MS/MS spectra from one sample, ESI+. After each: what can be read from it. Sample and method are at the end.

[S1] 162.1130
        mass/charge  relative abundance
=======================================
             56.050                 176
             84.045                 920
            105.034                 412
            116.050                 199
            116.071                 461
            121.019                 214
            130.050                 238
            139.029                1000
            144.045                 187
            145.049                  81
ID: Tentative composition C7H16NO3+. RT 3.5 min.

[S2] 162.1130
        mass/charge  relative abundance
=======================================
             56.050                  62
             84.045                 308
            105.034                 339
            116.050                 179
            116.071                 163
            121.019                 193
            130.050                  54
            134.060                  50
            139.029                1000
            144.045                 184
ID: Tentative composition C7H16NO3+. RT 3.5 min.

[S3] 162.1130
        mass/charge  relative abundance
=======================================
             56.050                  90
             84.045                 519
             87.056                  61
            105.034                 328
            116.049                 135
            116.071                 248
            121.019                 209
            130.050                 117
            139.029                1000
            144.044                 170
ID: Tentative composition C7H16NO3+. RT 3.5 min.

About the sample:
Acquired on: Q Exactive Plus
Run type: pooled QC
Project: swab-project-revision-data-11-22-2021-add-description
Keywords: mass spectrometry, Phenylacetylglutamine
MassIVE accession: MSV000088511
